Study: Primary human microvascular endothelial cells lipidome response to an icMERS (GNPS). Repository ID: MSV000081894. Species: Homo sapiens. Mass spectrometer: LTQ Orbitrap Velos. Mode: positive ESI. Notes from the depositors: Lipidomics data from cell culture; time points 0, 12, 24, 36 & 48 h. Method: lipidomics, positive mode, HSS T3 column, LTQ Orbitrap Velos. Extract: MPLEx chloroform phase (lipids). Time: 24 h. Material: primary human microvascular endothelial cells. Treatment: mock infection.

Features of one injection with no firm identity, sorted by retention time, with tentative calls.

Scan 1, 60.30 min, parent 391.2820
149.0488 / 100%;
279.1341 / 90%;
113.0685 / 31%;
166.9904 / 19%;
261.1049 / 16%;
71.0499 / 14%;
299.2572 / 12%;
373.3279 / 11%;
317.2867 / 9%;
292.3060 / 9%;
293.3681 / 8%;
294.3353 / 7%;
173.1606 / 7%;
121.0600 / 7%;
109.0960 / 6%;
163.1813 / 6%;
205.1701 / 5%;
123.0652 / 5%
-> The ion is C24H39O4+. A better scan would help confirm this. Some main peaks are unassigned, so the spectrum may be mixed.

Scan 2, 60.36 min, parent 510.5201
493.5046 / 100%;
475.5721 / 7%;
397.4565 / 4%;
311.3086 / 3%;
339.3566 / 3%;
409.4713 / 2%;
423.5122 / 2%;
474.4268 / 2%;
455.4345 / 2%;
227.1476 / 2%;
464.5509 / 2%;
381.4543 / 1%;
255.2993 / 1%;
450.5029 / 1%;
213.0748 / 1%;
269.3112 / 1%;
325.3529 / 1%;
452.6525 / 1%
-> Tentative composition C33H68NO2+. A better scan would help confirm this. Some main peaks are unassigned, so the spectrum may be mixed.

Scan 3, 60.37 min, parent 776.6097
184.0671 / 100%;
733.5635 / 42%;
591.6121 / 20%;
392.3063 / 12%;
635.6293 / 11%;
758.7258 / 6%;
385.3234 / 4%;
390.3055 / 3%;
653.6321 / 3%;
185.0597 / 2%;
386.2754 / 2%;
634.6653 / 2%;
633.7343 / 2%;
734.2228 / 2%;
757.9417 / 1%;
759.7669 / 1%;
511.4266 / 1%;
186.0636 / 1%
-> Tentative composition C43H87NO8P+. A better scan would help confirm this. Some main peaks are unassigned, so the spectrum may be mixed.

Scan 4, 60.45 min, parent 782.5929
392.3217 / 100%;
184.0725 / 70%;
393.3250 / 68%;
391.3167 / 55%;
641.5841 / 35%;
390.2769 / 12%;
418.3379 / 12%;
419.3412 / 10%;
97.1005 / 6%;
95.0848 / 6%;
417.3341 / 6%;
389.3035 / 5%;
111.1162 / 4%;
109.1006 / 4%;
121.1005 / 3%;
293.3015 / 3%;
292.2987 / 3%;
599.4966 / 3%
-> Tentative composition C45H83NO7P+. What was isolated is the M+2 isotope of that ion.

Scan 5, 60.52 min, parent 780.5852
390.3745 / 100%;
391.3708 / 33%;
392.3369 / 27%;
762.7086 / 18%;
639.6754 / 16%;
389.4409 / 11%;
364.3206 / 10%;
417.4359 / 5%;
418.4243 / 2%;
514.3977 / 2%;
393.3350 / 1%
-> Tentative composition C45H83NO7P+. A better scan would help confirm this.

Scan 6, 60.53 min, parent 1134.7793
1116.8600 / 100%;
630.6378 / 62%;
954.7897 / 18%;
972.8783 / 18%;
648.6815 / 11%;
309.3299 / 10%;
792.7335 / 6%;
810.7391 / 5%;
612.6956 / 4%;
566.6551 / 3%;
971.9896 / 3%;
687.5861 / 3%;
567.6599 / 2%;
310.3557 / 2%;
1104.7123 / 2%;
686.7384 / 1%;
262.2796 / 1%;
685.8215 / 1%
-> Tentative composition C60H112NO18+. A better scan would help confirm this. Some main peaks are unassigned, so the spectrum may be mixed.

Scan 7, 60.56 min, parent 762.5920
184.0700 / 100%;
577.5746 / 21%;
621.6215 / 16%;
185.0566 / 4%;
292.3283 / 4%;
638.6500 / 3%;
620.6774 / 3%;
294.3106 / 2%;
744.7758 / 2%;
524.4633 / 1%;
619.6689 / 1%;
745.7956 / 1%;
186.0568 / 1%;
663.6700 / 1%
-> Tentative composition C42H85NO8P+. A better scan would help confirm this.

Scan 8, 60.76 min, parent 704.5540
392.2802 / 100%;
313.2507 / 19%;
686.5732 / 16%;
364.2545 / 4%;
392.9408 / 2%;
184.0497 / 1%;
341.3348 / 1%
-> The ion is C39H79NO7P+. A better scan would help confirm this.

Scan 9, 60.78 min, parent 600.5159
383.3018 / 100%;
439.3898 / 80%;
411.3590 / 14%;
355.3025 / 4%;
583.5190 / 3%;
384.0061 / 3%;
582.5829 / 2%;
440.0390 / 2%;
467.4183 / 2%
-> The ion is C35H70NO6+. A better scan would help confirm this.

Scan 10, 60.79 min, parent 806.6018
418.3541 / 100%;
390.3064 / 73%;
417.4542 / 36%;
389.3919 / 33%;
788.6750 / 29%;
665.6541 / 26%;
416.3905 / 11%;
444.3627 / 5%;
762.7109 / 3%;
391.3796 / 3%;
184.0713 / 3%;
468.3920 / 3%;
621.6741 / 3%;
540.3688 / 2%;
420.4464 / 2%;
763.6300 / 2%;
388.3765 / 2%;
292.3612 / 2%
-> The ion is C47H85NO7P+. A better scan would help confirm this.

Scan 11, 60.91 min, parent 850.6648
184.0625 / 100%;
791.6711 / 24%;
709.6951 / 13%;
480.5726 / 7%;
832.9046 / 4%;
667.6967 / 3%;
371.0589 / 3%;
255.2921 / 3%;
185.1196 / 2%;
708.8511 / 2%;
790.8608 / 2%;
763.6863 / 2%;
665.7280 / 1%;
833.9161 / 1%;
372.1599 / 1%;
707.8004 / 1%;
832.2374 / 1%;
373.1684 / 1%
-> Tentative composition C50H93NO7P+. A better scan would help confirm this. Some main peaks are unassigned, so the spectrum may be mixed.

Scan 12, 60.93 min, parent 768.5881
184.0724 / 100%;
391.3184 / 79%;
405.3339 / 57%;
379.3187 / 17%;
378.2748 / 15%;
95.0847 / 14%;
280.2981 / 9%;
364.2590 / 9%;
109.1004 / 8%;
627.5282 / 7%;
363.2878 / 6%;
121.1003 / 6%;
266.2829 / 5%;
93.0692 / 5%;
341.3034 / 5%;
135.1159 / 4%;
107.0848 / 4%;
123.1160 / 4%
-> Fragments: 391.3184 C25H43O3+, 184.0724 C5H15NO4P+. Tentative composition C44H83NO7P+.

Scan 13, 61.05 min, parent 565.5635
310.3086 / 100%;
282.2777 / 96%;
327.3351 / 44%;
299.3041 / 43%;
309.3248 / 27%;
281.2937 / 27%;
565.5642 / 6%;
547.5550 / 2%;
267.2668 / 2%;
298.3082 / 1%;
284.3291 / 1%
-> Fragment formulas: 327.3351 C20H43N2O+, 310.3086 C20H40NO+, 299.3041 C18H39N2O+, 282.2777 C18H36NO+. [M+H]+ of C36H72N2O2; probably N-[2-(hexadecanoylamino)ethyl]octadecanamide, CCCCCCCCCCCCCCCCCC(=O)NCCNC(=O)CCCCCCCCCCCCCCC or a near isomer.
Possible structures for C36H72N2O2 [M+H]+ (probability): N-[2-(hexadecanoylamino)ethyl]octadecanamide, CCCCCCCCCCCCCCCCCC(=O)NCCNC(=O)CCCCCCCCCCCCCCC 73% | none of these 27%

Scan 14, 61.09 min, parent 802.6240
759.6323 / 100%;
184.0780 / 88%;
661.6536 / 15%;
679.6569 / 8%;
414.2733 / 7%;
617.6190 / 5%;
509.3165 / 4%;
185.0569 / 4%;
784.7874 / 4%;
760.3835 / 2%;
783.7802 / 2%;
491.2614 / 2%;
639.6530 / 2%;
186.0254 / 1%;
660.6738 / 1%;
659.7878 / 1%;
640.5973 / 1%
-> Tentative composition C45H89NO8P+. A better scan would help confirm this.

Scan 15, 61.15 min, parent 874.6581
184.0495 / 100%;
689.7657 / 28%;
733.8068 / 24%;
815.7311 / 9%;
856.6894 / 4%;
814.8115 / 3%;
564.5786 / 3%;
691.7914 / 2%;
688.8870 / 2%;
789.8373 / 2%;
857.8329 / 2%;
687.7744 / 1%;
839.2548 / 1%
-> Tentative composition C52H93NO7P+. A better scan would help confirm this.

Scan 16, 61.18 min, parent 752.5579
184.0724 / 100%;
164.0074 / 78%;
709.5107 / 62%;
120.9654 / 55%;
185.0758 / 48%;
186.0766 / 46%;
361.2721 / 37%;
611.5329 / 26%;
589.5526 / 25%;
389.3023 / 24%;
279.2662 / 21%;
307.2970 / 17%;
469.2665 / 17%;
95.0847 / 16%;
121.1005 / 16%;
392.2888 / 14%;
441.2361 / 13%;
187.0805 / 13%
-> Fragments with one fitting formula: 121.1005 C9H13+, 95.0847 C7H11+.

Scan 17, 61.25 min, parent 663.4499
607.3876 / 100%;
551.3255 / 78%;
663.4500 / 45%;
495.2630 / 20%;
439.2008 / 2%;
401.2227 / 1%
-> Precursor loses C4H8 to 607.3876. [M+H]+ of C42H63O4P, probably Tris(2,4-di-tert-butylphenyl)phosphate, CC(C)(C)c1ccc(OP(=O)(Oc2ccc(C(C)(C)C)cc2C(C)(C)C)Oc2ccc(C(C)(C)C)cc2C(C)(C)C)c(C(C)(C)C)c1.
Possible structures for C42H63O4P [M+H]+ (probability): Tris(2,4-di-tert-butylphenyl)phosphate, CC(C)(C)c1ccc(OP(=O)(Oc2ccc(C(C)(C)C)cc2C(C)(C)C)Oc2ccc(C(C)(C)C)cc2C(C)(C)C)c(C(C)(C)C)c1 78% | none of these 22%

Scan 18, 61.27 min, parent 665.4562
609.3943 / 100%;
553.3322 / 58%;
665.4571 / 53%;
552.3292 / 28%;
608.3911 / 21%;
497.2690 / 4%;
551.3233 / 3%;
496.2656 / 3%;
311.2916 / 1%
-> Precursor loses C4H8 to 609.3943. Tentative composition C42H64O4P+. What was isolated is the M+2 isotope of that ion.

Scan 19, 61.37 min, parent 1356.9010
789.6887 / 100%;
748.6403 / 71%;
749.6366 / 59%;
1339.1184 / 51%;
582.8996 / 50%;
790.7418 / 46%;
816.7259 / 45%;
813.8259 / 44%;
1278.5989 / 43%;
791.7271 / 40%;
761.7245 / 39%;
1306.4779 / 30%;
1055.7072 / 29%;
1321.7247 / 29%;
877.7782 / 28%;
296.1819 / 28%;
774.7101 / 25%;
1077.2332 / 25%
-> Tentative composition C68H130N3O23+. This ion alone may not settle the call. Some main peaks are unassigned, so the spectrum may be mixed.

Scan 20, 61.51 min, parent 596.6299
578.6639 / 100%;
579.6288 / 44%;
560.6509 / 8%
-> Tentative composition C39H82NO2+.

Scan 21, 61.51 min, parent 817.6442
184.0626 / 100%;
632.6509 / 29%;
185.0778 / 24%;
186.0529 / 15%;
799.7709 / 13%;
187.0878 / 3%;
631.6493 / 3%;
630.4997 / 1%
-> Tentative composition C46H91NO8P+. What was isolated is the M+1 isotope of that ion.

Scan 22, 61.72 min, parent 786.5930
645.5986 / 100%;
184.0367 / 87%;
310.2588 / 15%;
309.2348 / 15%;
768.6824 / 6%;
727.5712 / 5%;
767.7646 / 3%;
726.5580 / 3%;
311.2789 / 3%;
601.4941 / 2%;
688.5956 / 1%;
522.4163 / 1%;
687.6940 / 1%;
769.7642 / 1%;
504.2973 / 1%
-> Tentative composition C44H85NO8P+. A better scan would help confirm this.

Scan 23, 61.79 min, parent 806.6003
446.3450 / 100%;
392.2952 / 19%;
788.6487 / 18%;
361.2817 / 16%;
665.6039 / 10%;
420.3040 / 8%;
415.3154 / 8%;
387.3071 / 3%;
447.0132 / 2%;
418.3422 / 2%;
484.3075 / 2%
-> The ion is C47H85NO7P+. A better scan would help confirm this.

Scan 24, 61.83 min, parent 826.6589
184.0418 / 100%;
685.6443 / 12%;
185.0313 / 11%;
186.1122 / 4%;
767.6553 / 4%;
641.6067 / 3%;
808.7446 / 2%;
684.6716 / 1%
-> Tentative composition C48H93NO7P+. A better scan would help confirm this.

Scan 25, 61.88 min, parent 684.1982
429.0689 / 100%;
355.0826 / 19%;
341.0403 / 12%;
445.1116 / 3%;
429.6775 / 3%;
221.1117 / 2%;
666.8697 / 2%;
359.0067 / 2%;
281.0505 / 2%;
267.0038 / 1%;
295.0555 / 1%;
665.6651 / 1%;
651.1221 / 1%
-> Likely siloxane background ion. A better scan would help confirm this.
